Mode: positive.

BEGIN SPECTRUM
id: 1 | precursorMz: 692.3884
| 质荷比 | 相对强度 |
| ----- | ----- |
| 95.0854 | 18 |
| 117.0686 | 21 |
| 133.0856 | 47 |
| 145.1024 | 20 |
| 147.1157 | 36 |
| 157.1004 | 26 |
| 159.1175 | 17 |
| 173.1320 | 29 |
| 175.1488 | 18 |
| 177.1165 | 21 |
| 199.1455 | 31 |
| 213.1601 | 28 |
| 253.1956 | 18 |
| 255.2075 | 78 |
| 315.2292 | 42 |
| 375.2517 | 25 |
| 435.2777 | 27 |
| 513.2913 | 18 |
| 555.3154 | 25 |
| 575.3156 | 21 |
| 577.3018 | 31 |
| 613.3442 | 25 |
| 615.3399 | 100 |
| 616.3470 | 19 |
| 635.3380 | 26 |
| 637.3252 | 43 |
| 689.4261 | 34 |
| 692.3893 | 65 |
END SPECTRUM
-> Fragments with one fitting formula: 173.1320 C13H17+, 157.1004 C12H13+, 133.0856 C6H13O3+, 95.0854 C7H11+. Often a marker: 133.0856 (polyethylene glycol unit); isomers are possible. Retention 6.0 min.

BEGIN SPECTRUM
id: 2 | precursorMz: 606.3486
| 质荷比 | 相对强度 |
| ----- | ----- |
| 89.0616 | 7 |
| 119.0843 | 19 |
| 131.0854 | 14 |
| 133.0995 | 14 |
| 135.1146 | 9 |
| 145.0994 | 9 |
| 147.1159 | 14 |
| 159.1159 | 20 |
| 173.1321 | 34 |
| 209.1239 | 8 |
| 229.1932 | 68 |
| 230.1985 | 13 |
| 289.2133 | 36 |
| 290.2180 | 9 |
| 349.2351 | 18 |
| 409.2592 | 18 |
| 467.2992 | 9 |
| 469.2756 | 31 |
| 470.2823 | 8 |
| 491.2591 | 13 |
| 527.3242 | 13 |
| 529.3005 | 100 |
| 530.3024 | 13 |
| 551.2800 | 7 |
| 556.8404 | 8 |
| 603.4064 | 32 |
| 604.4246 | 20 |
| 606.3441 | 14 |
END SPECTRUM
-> The ion is C29H52NO12+. A better scan would help confirm this. Retention 6.0 min.

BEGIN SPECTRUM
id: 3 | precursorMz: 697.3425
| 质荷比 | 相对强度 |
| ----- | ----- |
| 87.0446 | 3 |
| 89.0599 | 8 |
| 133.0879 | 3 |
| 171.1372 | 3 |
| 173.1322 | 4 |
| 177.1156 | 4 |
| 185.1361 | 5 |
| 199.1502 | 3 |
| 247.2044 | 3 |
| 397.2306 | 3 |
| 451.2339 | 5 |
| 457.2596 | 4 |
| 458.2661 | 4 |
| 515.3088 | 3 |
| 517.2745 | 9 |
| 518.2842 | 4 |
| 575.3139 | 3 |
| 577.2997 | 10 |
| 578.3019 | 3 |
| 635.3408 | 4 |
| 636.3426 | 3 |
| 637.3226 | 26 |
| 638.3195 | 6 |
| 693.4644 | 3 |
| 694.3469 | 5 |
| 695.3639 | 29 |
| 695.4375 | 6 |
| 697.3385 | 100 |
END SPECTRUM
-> Tentative composition C33H54NaO14+. A better scan would help confirm this. Retention 6.1 min.

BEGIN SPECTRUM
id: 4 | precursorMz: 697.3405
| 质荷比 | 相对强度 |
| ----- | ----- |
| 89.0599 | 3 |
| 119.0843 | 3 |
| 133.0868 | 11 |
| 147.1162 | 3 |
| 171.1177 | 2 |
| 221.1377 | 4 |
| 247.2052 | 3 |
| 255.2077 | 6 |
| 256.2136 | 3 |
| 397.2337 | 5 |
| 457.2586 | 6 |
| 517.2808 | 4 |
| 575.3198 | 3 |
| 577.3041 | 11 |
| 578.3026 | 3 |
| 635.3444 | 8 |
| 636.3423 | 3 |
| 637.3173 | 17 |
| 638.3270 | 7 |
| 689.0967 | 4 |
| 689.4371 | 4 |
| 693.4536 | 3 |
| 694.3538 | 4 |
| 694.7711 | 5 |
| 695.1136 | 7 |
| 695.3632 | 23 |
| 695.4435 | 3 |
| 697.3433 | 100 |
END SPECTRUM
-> Tentative composition C33H54NaO14+. A better scan would help confirm this. Retention 6.1 min.

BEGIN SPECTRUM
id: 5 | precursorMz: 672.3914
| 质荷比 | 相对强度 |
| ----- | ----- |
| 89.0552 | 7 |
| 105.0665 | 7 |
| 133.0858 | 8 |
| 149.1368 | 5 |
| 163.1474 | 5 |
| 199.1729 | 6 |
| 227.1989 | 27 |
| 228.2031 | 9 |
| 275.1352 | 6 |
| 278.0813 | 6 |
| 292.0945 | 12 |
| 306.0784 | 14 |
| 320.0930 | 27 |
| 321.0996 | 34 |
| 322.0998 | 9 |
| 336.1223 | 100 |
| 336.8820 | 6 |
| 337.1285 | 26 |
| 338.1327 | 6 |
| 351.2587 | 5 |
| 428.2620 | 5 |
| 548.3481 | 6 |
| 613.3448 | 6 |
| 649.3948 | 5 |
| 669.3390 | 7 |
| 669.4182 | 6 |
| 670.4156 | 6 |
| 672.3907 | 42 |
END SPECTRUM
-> Fragments with one fitting formula: 163.1474 C12H19+, 133.0858 C6H13O3+. Retention 6.0 min.

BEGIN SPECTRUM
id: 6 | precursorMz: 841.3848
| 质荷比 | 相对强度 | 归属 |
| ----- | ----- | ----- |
| 89.0590 | 5 |  |
| 141.0667 | 5 |  |
| 159.1195 | 5 |  |
| 171.1174 | 5 | C13H15+ |
| 181.1002 | 6 | C14H13+ |
| 279.2117 | 17 |  |
| 280.2150 | 8 |  |
| 339.2393 | 9 |  |
| 369.1262 | 5 |  |
| 421.2516 | 4 |  |
| 459.2504 | 7 |  |
| 459.2910 | 4 |  |
| 502.2870 | 24 |  |
| 503.3037 | 5 |  |
| 541.2690 | 5 |  |
| 601.2979 | 8 |  |
| 661.3225 | 11 |  |
| 721.3368 | 10 | C34H48N7NaO9+• |
| 722.3515 | 5 |  |
| 760.3973 | 5 |  |
| 761.3911 | 4 |  |
| 781.3701 | 25 |  |
| 782.3628 | 5 |  |
| 837.4152 | 6 |  |
| 837.5070 | 6 |  |
| 839.4101 | 20 |  |
| 839.4818 | 8 |  |
| 841.3793 | 100 | C41H54N8NaO10+ precursor |
END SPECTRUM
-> Tentative composition C41H54N8NaO10+. A better scan would help confirm this. (p = 0.79). Retention 6.0 min.

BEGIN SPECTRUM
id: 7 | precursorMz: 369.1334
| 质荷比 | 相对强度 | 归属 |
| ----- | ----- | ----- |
| 86.0579 | 3 |  |
| 151.0368 | 4 |  |
| 158.0945 | 3 |  |
| 159.0825 | 5 |  |
| 177.0546 | 10 | C10H9O3+ |
| 188.0761 | 3 |  |
| 197.0621 | 3 |  |
| 298.0459 | 5 |  |
| 311.9413 | 3 |  |
| 313.0255 | 5 |  |
| 313.0698 | 100 | C17H13O6+ (loss of C4H8) |
| 314.0723 | 24 |  |
| 315.0769 | 4 |  |
| 325.0774 | 5 |  |
| 352.2766 | 3 |  |
| 369.1309 | 87 | C21H21O6+ precursor |
END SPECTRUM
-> C21H21O6+; most likely C21H20O6 as [M+H]+. No structure assigned. (p = 0.84). Retention 6.0 min.

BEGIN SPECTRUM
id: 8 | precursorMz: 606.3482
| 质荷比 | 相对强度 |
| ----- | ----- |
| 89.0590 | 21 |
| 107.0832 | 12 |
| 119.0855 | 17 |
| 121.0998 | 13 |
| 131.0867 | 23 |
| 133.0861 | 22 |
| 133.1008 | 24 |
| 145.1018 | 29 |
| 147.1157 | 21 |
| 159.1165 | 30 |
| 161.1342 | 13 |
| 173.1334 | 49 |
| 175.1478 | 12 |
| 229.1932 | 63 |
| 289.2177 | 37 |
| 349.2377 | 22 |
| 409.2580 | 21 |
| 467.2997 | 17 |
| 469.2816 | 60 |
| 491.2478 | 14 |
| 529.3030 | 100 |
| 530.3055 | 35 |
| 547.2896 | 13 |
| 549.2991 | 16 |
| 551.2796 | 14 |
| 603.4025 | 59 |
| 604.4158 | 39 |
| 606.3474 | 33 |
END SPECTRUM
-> Tentative composition C29H52NO12+. A better scan would help confirm this. Retention 6.0 min.

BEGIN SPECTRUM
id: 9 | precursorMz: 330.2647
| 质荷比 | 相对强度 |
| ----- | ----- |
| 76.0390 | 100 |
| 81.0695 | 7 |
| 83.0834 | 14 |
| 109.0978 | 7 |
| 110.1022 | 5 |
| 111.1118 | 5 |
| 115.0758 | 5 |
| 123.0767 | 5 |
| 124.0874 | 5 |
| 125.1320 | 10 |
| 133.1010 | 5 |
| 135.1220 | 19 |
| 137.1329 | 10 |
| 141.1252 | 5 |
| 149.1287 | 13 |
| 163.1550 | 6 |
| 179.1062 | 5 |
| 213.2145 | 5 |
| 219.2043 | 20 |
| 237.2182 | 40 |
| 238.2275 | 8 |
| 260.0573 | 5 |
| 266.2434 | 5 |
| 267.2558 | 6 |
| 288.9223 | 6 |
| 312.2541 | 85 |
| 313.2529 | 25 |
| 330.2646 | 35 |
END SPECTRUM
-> The ion is C18H36NO4+. A better scan would help confirm this. Retention 6.0 min.

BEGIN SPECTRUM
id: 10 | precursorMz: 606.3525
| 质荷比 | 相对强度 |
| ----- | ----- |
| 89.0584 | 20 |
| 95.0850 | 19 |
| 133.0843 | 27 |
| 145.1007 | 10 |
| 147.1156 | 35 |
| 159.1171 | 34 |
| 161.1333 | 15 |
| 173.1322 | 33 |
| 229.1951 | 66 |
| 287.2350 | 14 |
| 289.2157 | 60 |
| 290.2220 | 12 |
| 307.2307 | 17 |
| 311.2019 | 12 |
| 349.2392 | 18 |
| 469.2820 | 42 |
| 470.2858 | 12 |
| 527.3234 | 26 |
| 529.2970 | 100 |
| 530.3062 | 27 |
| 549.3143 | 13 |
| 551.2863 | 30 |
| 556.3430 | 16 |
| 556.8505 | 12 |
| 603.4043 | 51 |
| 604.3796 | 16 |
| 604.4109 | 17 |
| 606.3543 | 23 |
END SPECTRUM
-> Fragments with one fitting formula: 173.1322 C13H17+, 159.1171 C12H15+, 145.1007 C11H13+, 95.0850 C7H11+. Retention 6.0 min.

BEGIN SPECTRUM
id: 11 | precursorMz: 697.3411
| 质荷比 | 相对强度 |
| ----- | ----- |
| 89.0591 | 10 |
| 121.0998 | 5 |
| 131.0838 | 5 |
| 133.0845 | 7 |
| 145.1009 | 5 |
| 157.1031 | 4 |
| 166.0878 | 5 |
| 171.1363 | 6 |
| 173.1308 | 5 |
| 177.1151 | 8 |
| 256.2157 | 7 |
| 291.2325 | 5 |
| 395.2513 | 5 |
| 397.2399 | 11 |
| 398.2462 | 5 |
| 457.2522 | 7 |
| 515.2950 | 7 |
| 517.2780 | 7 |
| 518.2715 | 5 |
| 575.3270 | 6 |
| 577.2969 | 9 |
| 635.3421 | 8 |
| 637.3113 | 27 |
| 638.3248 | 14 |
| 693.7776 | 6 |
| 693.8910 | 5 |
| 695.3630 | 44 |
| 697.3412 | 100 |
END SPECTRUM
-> Tentative composition C33H54NaO14+. A better scan would help confirm this. Retention 6.0 min.

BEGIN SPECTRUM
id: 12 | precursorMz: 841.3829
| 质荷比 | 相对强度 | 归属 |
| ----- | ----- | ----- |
| 107.0869 | 4 |  |
| 129.0695 | 7 | C10H9+ |
| 131.0830 | 5 |  |
| 133.0881 | 7 |  |
| 135.1107 | 4 |  |
| 145.1021 | 5 |  |
| 157.0997 | 6 |  |
| 197.1306 | 6 |  |
| 209.1338 | 4 |  |
| 279.2106 | 23 | C21H27+ |
| 280.2147 | 5 |  |
| 339.2343 | 6 | C12H31N6O5+ |
| 340.2340 | 9 |  |
| 421.2350 | 5 |  |
| 459.2501 | 5 |  |
| 481.2513 | 5 |  |
| 501.3519 | 4 |  |
| 502.2954 | 8 |  |
| 541.2769 | 10 |  |
| 601.3301 | 6 |  |
| 661.3200 | 9 |  |
| 719.3627 | 5 |  |
| 721.3472 | 9 |  |
| 779.3766 | 5 |  |
| 781.3652 | 27 |  |
| 837.5128 | 9 |  |
| 839.3984 | 22 |  |
| 841.3815 | 100 | C41H54N8NaO10+ precursor |
END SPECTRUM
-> Tentative composition C41H54N8NaO10+. A better scan would help confirm this. (p = 0.70). Retention 6.0 min.

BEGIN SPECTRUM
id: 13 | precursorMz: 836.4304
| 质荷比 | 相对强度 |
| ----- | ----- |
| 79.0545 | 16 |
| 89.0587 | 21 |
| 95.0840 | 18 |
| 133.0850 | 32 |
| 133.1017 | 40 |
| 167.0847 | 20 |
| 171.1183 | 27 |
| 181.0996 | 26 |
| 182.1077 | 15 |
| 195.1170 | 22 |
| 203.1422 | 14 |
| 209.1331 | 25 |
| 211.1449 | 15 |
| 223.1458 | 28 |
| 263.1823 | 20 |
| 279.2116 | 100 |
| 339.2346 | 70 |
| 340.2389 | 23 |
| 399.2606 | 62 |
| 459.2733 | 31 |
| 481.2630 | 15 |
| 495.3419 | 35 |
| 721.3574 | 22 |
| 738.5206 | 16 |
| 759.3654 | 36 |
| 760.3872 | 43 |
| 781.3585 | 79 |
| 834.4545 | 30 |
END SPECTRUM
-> Tentative composition C39H66NO18+. This ion alone may not settle the call. Retention 6.0 min.

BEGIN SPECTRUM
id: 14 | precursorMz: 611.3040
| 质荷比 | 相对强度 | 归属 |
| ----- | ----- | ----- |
| 87.0448 | 6 | C4H7O2+ |
| 89.0608 | 3 |  |
| 117.0724 | 3 |  |
| 118.0698 | 3 |  |
| 119.0865 | 3 |  |
| 121.0983 | 4 |  |
| 133.1017 | 3 | C10H13+ |
| 145.1041 | 3 |  |
| 147.1170 | 3 | C11H15+ |
| 159.1173 | 3 | C12H15+ |
| 173.1319 | 5 | C13H17+ |
| 181.1555 | 2 | C10H22NaO+ |
| 189.1277 | 2 | C13H17O+ |
| 229.1964 | 10 |  |
| 230.1999 | 4 |  |
| 289.2209 | 4 |  |
| 311.1983 | 4 | C19H28NaO2+ |
| 371.2273 | 6 | C16H35O9+ |
| 429.2688 | 4 | C19H41O10+ |
| 431.2423 | 9 |  |
| 491.2603 | 18 | C25H40NaO8+ |
| 492.2655 | 6 |  |
| 549.3038 | 6 | C28H46NaO9+ (loss of CH2O3) |
| 551.2822 | 24 | C27H44NaO10+ (loss of C2H4O2) |
| 552.2854 | 11 |  |
| 608.3138 | 4 |  |
| 609.3212 | 14 |  |
| 611.3046 | 100 | C29H48NaO12+ precursor |
END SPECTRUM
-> Tentative composition C29H48NaO12+. A better scan would help confirm this. (p = 0.77). Retention 6.0 min.

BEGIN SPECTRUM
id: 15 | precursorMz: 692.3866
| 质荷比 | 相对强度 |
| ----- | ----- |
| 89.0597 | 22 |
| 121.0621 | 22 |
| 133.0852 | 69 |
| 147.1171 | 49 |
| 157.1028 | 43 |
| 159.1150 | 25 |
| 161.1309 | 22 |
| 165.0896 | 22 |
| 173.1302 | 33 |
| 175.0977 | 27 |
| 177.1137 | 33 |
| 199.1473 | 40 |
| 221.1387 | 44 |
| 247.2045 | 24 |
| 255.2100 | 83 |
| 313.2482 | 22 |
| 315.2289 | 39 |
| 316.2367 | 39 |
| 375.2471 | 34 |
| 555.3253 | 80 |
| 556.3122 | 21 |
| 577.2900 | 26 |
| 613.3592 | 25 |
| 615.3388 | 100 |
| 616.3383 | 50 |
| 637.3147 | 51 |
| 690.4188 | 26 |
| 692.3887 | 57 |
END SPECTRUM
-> Fragments with one fitting formula: 147.1171 C11H15+, 89.0597 C4H9O2+. Often a marker: 89.0597 (polyethylene glycol unit); isomers are possible. Retention 6.1 min.

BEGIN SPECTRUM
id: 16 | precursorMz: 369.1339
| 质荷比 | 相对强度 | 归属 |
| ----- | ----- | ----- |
| 109.0643 | 3 |  |
| 135.0919 | 4 |  |
| 136.0435 | 3 |  |
| 159.1010 | 4 |  |
| 162.8289 | 4 |  |
| 165.0082 | 4 |  |
| 177.0522 | 5 |  |
| 187.0624 | 3 |  |
| 199.0098 | 5 |  |
| 212.0836 | 4 |  |
| 215.0850 | 3 |  |
| 217.1288 | 3 |  |
| 225.1756 | 4 |  |
| 246.0838 | 3 |  |
| 251.1803 | 3 |  |
| 270.0529 | 3 |  |
| 285.1123 | 4 | C17H17O4+ (loss of C4H4O2) |
| 295.0692 | 4 |  |
| 298.0503 | 8 |  |
| 313.0702 | 99 | C17H13O6+ (loss of C4H8) |
| 314.0817 | 22 |  |
| 315.0745 | 10 |  |
| 326.0565 | 10 |  |
| 351.2231 | 3 |  |
| 367.2035 | 4 |  |
| 369.1316 | 100 | C21H21O6+ precursor |
END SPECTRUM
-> Tentative composition C21H21O6+. (p = 0.86). Retention 6.0 min.

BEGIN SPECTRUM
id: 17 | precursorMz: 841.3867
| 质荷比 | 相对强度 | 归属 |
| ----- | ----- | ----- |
| 133.0909 | 4 |  |
| 171.1164 | 6 | C13H15+ |
| 185.1317 | 4 | C14H17+ |
| 197.1320 | 4 | C15H17+ |
| 210.1424 | 4 |  |
| 279.2130 | 15 | C10H27N6O3+ |
| 280.2114 | 13 | C13H30NO5+ |
| 339.2397 | 6 |  |
| 340.2357 | 4 | C19H31N3NaO+ |
| 400.2578 | 3 |  |
| 459.2552 | 3 |  |
| 460.2821 | 3 |  |
| 502.2872 | 12 |  |
| 503.2903 | 4 |  |
| 601.2866 | 3 |  |
| 661.3167 | 5 |  |
| 721.3434 | 5 |  |
| 722.3511 | 4 |  |
| 760.3804 | 5 |  |
| 761.3906 | 4 |  |
| 779.3937 | 5 |  |
| 780.3963 | 4 |  |
| 781.3616 | 14 | C39H50N8NaO8+ (loss of C2H4O2) |
| 782.3605 | 4 | C40H51N6NaO9+• |
| 838.4394 | 5 |  |
| 839.4059 | 16 |  |
| 839.5074 | 4 |  |
| 841.3843 | 100 | C41H54N8NaO10+ precursor |
END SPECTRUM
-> Tentative composition C41H54N8NaO10+. A better scan would help confirm this. (p = 0.78). Retention 6.0 min.

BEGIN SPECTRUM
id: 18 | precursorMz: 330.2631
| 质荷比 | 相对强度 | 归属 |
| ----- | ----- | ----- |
| 76.0392 | 100 | C2H6NO2+ |
| 83.0868 | 5 |  |
| 85.1001 | 5 | C6H13+ |
| 98.0697 | 4 |  |
| 104.9067 | 6 |  |
| 107.0823 | 4 |  |
| 111.1168 | 6 | C8H15+ |
| 113.0557 | 4 |  |
| 121.1028 | 23 |  |
| 125.1326 | 6 | C9H17+ |
| 135.0943 | 5 |  |
| 135.1165 | 12 | C10H15+ |
| 149.1339 | 7 |  |
| 163.1511 | 4 |  |
| 191.1752 | 5 |  |
| 219.2084 | 5 |  |
| 225.1246 | 4 |  |
| 237.2211 | 26 | C16H29O+ (loss of C2H7NO3) |
| 260.0988 | 7 |  |
| 278.1436 | 6 |  |
| 291.2306 | 8 |  |
| 295.1534 | 4 |  |
| 311.9557 | 4 |  |
| 312.2552 | 85 |  |
| 312.9818 | 4 |  |
| 313.2514 | 15 |  |
| 319.6573 | 7 |  |
| 328.3263 | 4 |  |
END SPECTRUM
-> C18H36NO4+; most likely C18H35NO4 as [M+H]+. No structure assigned. A better scan would help confirm this. (p = 0.74). Retention 6.0 min.
Candidates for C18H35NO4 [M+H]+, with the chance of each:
3-hydroxyhexadecanoyl glycine, CCCCCCCCCCCCCC(O)CC(=O)NCC(=O)O: 0.17
none of these: 0.83

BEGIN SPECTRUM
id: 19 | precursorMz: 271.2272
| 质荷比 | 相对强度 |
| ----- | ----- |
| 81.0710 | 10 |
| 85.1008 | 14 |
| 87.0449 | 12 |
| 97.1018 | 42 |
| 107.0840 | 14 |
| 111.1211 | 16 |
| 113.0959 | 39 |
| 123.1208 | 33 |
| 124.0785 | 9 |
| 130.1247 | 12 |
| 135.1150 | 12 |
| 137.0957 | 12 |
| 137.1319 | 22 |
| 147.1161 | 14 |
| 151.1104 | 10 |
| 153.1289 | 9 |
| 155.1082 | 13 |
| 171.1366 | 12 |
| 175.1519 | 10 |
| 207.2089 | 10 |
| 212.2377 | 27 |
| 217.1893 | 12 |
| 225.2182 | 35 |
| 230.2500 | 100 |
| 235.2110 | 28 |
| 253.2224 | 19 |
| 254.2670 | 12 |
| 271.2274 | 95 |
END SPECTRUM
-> The ion is C16H31O3+. A better scan would help confirm this. Retention 6.0 min.

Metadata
Species: Homo sapiens
Mass spectrometer: maXis
Study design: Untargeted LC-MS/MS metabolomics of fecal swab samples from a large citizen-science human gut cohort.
Material: feces
Clinical group: healthy
Extract: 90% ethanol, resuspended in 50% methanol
Study: AmericanGut3K dataset
Tags: Fecal
